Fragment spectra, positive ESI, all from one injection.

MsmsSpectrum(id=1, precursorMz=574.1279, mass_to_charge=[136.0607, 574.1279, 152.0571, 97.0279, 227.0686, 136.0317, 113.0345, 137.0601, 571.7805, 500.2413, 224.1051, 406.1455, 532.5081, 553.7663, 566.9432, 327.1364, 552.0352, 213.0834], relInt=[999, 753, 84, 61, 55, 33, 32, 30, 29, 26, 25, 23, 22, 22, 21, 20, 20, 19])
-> Ion formula probably C19H25N7O12P+. Retention time: 192 s.
Peak formulas, by exact mass: 97.0279 = C5H5O2+; 136.0607 = C5H6N5+; 574.1279 = precursor

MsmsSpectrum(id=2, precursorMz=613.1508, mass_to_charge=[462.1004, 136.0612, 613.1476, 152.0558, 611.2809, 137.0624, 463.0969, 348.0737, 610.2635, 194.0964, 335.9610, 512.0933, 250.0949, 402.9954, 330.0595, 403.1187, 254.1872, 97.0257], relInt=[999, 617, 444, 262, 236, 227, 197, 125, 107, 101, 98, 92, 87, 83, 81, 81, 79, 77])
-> Likely formula C20H25N10O11P ([M+H]+, ion C20H26N10O11P+). Likely class: Purine nucleotides. Retention time: 192 s.
Peak formulas, by exact mass: 136.0612 = C5H6N5+; 152.0558 = C5H6N5O+; 613.1476 = precursor
Ranked candidates for C20H25N10O11P [M+H]+: 0.15 Nc1nc2c(ncn2C2OC(COP(=O)(O)OC3C(CO)OC(n4cnc5c(N)ncnc54)C3O)C(O)C2O)c(=O)[nH]1; 0.09 Nc1nc2c(ncn2C2OC(CO)C(O)C2OP(=O)(O)OCC2OC(n3cnc4c(N)ncnc43)C(O)C2O)c(=O)[nH]1; 0.07 Nc1ncc2ncn(C3OC(COP(=O)(O)OC4C(O)C(CO)OC4n4cnc5c(=O)[nH]c(N)nc54)C(O)C3O)c2n1; 0.05 COC1OC(n2cnc3c(=O)[nH]c(N)nc32)C(OP(=O)(O)OCC2OC(n3cnc4cnc(N)nc43)C(O)C2O)C1O; 0.05 Nc1nc2c(ncn2C2OC(CO)C(OP(=O)(O)OCC3OC(n4cnc5c(N)ncnc54)C(O)C3O)C2O)c(=O)[nH]1; 0.59 other

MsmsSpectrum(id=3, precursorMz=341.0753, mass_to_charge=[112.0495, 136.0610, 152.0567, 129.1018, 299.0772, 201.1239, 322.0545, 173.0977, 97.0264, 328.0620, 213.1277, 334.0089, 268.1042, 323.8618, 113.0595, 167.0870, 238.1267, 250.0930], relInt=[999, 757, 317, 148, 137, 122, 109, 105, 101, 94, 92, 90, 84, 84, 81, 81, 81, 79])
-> Small ions: 136.0610 C5H6N5+, 129.1018 C6H13N2O+, 113.0595 C6H9O2+, 112.0495 C4H6N3O+. Often a marker: 136.0610 (protonated adenine); isomers are possible. Retention time: 194 s.

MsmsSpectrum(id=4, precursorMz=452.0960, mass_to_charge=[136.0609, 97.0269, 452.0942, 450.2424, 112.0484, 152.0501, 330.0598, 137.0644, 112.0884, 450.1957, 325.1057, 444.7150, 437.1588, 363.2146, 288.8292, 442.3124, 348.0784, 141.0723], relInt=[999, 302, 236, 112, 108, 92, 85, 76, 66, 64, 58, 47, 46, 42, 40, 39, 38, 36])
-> Likely formula C17H18N5O8P ([M+H]+, ion C17H19N5O8P+). Likely class: Purine nucleotides. Retention time: 196 s.
Peak formulas, by exact mass: 97.0269 = C5H5O2+; 136.0609 = C5H6N5+; 452.0942 = precursor
Ranked candidates for C17H18N5O8P [M+H]+: 0.43 benzoyl-AMP, Nc1ncnc2c1ncn2C1OC(COP(=O)(O)OC(=O)c2ccccc2)C(O)C1O; 0.06 Nc1ncnc2c1ncn2C1OC(COP(=O)(O)O)C(O)C1OC(=O)c1ccccc1; 0.51 other

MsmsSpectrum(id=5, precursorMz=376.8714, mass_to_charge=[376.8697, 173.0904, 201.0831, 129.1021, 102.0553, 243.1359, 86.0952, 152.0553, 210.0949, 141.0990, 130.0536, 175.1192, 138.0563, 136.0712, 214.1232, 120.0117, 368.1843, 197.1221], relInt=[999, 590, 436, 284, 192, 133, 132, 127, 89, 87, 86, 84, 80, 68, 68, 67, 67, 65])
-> Small ions: 173.0904 C7H13N2O3+, 129.1021 C6H13N2O+. Retention time: 199 s.

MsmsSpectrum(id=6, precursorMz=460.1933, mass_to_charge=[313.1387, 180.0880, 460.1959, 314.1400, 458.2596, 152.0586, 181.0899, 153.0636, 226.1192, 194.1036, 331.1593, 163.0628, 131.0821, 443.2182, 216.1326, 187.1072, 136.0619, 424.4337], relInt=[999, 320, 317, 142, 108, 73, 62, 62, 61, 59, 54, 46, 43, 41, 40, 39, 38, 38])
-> [M+H]+ of C20H25N7O6; best candidate, uncertain: 5-methyltetrahydrofolic acid, CN1c2c(nc(N)[nH]c2=O)NCC1CNc1ccc(C(=O)NC(CCC(=O)O)C(=O)O)cc1. Likely class: Pteridines and derivatives. Retention time: 202 s.
Peak formulas, by exact mass: 180.0880 = C9H12N2O2+•; 460.1959 = precursor
Ranked candidates for C20H25N7O6 [M+H]+: 0.56 5-methyltetrahydrofolic acid, CN1c2c(nc(N)[nH]c2=O)NCC1CNc1ccc(C(=O)NC(CCC(=O)O)C(=O)O)cc1; 0.44 other

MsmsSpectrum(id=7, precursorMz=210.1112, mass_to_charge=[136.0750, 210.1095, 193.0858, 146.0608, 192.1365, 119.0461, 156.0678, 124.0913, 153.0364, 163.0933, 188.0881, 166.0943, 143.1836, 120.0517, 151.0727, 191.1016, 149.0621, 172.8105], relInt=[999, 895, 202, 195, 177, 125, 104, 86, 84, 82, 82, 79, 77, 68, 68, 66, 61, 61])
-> Small ions: 136.0750 C8H10NO+. Often a marker: 136.0750 (tyrosine immonium); isomers are possible. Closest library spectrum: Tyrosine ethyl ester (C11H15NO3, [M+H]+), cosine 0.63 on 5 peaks; too weak to name it. Retention time: 209 s.

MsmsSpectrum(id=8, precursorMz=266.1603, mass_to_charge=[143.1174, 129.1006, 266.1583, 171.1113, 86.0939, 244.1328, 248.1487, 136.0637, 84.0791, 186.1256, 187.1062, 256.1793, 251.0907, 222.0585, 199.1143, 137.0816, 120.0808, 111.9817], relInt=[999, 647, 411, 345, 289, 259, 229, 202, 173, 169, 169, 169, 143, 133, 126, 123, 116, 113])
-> Neutral losses: H2O to 248.1487. Small ions: 143.1174 C7H15N2O+, 137.0816 C6H9N4+. Formula candidates: C12H20N5O2+ (score 0.38, explains 39%). Retention time: 210 s.

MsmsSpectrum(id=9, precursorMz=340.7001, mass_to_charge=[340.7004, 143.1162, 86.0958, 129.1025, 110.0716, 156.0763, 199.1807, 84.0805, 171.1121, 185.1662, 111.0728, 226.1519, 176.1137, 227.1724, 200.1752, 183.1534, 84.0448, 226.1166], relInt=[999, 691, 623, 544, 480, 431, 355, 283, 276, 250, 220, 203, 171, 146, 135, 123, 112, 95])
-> Small ions: 86.0958 C5H12N+, 84.0805 C5H10N+. Often a marker: 86.0958 (leucine or isoleucine immonium), 84.0805 (lysine or pipecolate immonium); isomers are possible. Retention time: 210 s.

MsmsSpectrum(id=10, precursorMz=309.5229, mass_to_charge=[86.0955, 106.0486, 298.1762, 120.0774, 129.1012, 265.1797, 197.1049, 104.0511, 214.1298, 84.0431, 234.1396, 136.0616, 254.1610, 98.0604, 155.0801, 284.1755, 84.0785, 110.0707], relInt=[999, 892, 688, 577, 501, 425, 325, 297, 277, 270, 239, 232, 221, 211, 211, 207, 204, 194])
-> Small ions: 106.0486 C3H8NO3+, 86.0955 C5H12N+. Often a marker: 86.0955 (leucine or isoleucine immonium); isomers are possible. Retention time: 210 s.

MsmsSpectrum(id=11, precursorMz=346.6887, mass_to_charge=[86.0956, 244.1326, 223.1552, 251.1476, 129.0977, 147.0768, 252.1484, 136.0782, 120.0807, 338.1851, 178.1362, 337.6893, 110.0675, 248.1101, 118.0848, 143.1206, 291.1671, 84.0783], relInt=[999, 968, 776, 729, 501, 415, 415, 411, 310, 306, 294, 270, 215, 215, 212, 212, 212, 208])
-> Small ions: 120.0807 C8H10N+, 86.0956 C5H12N+. Often a marker: 120.0807 (phenylalanine immonium), 86.0956 (leucine or isoleucine immonium); isomers are possible. Retention time: 212 s.

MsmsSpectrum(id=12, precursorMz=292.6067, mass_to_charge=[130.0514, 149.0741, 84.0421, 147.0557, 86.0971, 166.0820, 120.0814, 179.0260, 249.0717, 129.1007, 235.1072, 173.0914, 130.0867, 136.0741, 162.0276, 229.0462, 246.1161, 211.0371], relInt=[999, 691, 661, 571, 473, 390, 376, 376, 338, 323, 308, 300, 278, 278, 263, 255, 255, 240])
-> No confident match or formula. Retention time: 213 s.

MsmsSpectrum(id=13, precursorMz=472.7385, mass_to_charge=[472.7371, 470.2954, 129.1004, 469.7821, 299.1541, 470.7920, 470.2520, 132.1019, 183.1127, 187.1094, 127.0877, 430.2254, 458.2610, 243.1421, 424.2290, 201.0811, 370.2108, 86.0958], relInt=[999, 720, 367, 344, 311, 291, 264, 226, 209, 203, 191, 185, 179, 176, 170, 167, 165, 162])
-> Small ions: 86.0958 C5H12N+. Often a marker: 86.0958 (leucine or isoleucine immonium); isomers are possible. Retention time: 215 s.

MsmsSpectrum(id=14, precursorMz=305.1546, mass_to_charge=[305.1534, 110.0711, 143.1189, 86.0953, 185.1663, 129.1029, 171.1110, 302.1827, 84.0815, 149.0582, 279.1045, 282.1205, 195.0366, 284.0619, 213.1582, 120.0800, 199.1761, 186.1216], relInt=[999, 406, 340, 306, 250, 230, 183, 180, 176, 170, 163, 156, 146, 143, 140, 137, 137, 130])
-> Small ions: 86.0953 C5H12N+. Often a marker: 86.0953 (leucine or isoleucine immonium); isomers are possible. Retention time: 215 s.

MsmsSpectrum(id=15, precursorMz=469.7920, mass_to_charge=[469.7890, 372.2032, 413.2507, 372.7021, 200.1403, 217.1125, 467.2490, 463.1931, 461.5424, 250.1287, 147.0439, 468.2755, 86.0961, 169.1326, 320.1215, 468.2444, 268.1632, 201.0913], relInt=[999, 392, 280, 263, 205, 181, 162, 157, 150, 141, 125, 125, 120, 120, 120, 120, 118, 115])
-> Small ions: 169.1326 C9H17N2O+, 86.0961 C5H12N+. Often a marker: 86.0961 (leucine or isoleucine immonium); isomers are possible. Retention time: 216 s.

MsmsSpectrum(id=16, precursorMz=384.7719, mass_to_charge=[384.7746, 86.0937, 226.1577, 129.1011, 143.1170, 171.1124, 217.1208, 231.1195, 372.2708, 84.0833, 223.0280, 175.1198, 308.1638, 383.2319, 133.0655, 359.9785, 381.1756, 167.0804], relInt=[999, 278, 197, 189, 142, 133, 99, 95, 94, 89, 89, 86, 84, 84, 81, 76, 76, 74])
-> Small ions: 167.0804 C8H11N2O2+, 143.1170 C7H15N2O+. Retention time: 218 s.

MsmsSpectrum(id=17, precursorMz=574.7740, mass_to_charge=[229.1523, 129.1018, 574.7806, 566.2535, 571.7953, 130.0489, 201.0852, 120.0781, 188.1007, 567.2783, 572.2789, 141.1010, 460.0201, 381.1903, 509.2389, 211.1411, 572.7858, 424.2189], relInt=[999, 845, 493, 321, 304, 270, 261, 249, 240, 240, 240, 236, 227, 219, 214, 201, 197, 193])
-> Small ions: 130.0489 C5H8NO3+, 129.1018 C6H13N2O+. Retention time: 218 s.

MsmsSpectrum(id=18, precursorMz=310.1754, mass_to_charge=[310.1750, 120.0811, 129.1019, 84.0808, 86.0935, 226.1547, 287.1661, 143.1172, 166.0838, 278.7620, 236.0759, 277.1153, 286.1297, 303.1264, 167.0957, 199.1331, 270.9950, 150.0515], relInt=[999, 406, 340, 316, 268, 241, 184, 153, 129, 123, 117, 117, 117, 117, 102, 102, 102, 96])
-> Small ions: 143.1172 C7H15N2O+, 129.1019 C6H13N2O+, 84.0808 C5H10N+. Often a marker: 84.0808 (lysine or pipecolate immonium); isomers are possible. Retention time: 222 s.

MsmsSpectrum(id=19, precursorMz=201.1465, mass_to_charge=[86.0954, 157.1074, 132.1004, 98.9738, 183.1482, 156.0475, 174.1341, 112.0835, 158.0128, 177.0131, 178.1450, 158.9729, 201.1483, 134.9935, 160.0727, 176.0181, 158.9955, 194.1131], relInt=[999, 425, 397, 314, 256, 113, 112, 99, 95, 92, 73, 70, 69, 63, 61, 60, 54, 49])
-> Neutral losses: HCN to 174.1341. Small ions: 174.1341 C6H16N5O+, 157.1074 C6H13N4O+. Retention time: 222 s.

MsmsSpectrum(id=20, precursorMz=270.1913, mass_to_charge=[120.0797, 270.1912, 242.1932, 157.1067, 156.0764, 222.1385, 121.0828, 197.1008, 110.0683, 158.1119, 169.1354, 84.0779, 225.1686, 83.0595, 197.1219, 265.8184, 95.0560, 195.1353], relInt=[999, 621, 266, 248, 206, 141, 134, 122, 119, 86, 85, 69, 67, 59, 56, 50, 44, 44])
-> Small ions: 120.0797 C8H10N+, 83.0595 C4H7N2+. Often a marker: 120.0797 (phenylalanine immonium); isomers are possible. Retention time: 223 s.

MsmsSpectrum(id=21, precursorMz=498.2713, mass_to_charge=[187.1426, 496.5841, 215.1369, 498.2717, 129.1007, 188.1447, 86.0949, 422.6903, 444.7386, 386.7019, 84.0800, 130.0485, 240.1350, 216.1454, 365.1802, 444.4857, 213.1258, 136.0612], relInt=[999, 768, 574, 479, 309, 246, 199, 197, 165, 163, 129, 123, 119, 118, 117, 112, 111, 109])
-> Small ions: 136.0612 C5H6N5+, 130.0485 C5H8NO3+, 84.0800 C5H10N+. Retention time: 227 s.

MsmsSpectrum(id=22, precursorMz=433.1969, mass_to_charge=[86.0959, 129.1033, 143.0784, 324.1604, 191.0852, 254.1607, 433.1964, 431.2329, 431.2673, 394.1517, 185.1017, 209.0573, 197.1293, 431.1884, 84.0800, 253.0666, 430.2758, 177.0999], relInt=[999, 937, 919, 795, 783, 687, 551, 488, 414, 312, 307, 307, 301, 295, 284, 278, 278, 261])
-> Small ions: 86.0959 C5H12N+, 84.0800 C5H10N+. Often a marker: 86.0959 (leucine or isoleucine immonium), 84.0800 (lysine or pipecolate immonium); isomers are possible. Retention time: 228 s.

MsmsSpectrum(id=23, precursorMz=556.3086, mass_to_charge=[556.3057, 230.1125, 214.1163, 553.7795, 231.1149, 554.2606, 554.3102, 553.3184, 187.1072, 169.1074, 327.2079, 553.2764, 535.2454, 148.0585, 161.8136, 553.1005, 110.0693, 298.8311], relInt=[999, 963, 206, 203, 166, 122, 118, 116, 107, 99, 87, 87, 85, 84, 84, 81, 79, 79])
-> Small ions: 169.1074 C7H13N4O+. Retention time: 231 s.

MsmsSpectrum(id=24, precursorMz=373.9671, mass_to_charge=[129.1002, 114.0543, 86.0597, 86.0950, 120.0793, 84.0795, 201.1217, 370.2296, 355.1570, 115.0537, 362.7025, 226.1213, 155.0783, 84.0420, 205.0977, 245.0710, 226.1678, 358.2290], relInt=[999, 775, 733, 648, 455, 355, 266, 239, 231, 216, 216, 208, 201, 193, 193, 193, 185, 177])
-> Small ions: 115.0537 C9H7+, 114.0543 C5H8NO2+, 86.0597 C4H8NO+. Retention time: 232 s.

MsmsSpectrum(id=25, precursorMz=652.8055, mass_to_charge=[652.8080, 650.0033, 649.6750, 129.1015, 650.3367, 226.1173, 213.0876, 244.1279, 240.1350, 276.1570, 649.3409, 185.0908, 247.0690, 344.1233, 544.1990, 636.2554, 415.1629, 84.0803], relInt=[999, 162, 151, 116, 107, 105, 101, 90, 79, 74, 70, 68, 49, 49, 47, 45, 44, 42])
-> Small ions: 129.1015 C6H13N2O+, 84.0803 C5H10N+. Often a marker: 84.0803 (lysine or pipecolate immonium); isomers are possible. Retention time: 234 s.

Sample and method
Source: Mus musculus
MS platform: maXis
Project: CalTech murine model autism study
Repository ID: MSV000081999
